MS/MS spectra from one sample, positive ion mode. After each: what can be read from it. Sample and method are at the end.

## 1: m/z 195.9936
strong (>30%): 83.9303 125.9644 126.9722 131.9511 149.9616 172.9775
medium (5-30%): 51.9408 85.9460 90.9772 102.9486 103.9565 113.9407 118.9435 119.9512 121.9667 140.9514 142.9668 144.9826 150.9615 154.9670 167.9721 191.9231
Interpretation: Reads as inorganic or metal-containing ion. (p = 0.80). It comes off at 0.2 min.

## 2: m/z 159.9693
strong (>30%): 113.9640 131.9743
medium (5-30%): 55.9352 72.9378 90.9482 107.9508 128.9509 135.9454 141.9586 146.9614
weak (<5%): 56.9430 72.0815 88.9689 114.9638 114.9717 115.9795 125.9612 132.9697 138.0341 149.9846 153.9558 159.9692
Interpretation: Reads as inorganic or metal-containing ion. (p = 0.80). It comes off at 0.1 min.

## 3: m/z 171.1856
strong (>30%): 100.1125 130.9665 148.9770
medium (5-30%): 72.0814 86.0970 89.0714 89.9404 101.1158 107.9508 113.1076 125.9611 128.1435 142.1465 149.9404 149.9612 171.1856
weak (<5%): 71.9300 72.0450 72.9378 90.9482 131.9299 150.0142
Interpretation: Ion C10H23N2+, likely [M+H]+ of C10H22N2; structure open. Some main peaks are unassigned, so the spectrum may be mixed. It comes off at 0.1 min.

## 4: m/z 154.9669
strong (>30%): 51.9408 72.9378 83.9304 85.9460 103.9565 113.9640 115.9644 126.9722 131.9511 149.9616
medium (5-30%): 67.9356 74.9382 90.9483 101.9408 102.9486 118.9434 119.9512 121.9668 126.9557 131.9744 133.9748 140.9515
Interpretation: Reads as inorganic or metal-containing ion. (p = 0.80). It comes off at 0.2 min.

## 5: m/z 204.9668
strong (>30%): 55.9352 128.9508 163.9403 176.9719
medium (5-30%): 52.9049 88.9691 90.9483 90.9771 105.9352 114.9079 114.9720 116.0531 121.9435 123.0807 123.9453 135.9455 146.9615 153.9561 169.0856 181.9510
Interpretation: Reads as inorganic or metal-containing ion. (p = 0.80). It comes off at 0.1 min.

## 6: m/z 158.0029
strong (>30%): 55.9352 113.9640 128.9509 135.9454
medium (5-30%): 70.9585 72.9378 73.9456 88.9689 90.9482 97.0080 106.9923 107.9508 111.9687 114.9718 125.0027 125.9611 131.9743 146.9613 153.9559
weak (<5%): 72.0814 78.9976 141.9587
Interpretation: Reads as inorganic or metal-containing ion. (p = 0.80). It comes off at 0.1 min.

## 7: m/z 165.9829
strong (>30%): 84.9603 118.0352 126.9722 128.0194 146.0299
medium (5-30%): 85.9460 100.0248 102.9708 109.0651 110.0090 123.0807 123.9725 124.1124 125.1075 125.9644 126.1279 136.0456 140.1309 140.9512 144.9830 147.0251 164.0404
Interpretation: No annotation. It comes off at 0.2 min.

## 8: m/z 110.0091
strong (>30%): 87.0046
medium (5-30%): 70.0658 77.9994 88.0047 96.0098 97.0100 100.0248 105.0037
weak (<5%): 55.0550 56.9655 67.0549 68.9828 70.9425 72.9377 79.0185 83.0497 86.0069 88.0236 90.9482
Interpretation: Likely magnesium adduct ion: MgC3H4NO2+. (p = 0.94). It comes off at 0.1 min.

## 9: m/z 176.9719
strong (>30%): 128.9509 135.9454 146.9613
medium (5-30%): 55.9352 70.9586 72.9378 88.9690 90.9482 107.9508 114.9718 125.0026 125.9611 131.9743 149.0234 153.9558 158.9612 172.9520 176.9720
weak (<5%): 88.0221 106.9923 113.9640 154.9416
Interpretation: Reads as inorganic or metal-containing ion. (p = 0.80). It comes off at 0.1 min.

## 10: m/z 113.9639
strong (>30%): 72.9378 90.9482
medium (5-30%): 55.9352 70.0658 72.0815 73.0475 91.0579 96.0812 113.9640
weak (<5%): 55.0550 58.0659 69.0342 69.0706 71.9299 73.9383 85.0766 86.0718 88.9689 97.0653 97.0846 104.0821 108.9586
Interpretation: Likely iron adduct ion: FeC2H4NO+. (p = 0.97). It comes off at 0.1 min.

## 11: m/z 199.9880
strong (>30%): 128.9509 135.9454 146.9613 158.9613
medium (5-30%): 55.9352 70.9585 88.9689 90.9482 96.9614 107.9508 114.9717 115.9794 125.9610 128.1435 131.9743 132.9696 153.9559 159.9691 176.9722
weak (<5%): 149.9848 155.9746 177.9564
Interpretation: Reads as inorganic or metal-containing ion. (p = 0.80). It comes off at 0.1 min.

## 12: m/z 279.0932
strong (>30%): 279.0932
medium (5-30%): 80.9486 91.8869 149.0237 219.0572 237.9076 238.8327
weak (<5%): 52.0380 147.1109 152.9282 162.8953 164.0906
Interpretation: The ion is C18H16OP+. This scan alone may not settle the call. It comes off at 0.1 min.

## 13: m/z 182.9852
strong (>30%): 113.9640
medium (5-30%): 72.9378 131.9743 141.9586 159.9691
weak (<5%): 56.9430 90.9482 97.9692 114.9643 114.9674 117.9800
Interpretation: Reads as inorganic or metal-containing ion. (p = 0.80). It comes off at 0.1 min.

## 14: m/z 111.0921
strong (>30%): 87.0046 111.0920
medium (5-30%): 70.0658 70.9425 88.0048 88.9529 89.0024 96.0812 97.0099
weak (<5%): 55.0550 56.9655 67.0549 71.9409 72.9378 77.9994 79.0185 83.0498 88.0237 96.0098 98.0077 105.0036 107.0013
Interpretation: Ion formula probably C6H11N2+. This scan alone may not settle the call. It comes off at 0.1 min.

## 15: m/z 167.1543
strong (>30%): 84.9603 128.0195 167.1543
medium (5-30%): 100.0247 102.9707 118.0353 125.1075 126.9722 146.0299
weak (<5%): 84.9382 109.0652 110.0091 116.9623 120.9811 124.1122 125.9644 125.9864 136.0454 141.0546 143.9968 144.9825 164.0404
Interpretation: Ion formula probably C10H19N2+. The call may need more than this one scan. Some main peaks are unassigned, so the spectrum may be mixed. It comes off at 0.2 min.

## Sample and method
MS platform: Q Exactive
Study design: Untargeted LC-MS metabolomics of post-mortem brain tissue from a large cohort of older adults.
Run type: blank
Title: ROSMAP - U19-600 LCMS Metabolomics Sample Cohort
Keywords: brain
